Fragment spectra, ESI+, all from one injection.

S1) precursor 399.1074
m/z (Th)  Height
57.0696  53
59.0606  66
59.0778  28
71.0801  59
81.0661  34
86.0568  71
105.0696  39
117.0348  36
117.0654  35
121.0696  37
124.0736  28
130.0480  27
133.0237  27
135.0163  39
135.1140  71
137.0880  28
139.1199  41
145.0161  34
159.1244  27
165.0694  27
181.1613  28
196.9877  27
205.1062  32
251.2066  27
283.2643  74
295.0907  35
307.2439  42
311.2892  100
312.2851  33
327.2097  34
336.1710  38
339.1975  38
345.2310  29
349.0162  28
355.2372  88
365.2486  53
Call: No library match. No confident formula. Small ions: 117.0654 C4H9N2O2+, 105.0696 C8H9+, 59.0606 C2H7N2+, 57.0696 C4H9+. RT = 1.9 min

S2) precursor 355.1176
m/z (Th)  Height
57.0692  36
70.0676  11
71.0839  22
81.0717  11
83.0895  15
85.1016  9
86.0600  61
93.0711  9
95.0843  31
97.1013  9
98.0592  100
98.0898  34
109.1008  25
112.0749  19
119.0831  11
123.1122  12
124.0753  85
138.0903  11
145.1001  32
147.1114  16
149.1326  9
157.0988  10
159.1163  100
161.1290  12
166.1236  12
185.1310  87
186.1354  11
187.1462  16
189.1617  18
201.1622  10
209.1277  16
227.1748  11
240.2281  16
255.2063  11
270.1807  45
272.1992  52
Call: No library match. No confident formula. Small ions: 159.1163 C12H15+, 149.1326 C11H17+, 145.1001 C11H13+, 109.1008 C8H13+, 97.1013 C7H13+, 86.0600 C4H8NO+, 85.1016 C6H13+, 57.0692 C4H9+. RT = 2.0 min

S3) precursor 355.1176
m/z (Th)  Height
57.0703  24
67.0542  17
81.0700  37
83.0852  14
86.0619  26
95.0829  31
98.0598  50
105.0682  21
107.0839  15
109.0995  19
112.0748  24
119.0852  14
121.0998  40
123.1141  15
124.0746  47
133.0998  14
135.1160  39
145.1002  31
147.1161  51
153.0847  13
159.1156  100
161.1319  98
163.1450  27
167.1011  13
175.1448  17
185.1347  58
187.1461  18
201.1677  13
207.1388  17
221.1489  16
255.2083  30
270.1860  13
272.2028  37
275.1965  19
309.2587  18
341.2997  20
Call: Best ion formula, uncertain: C20H19O6+. The call may need more than this one scan. Some main peaks are unassigned, so the spectrum may be mixed. RT = 2.0 min

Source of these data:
Organism or sample type: Homo sapiens
Mass spectrometer: 6520 Quadrupole Time-of-Flight LC/MS
Preparation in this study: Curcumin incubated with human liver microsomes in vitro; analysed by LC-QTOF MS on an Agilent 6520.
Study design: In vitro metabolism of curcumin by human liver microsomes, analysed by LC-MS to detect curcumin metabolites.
This injection: material: human liver microsomes; treatment: curcumin; setting: in vitro incubation
Data set: curcumin metabolite by human liver microsomes in vitro
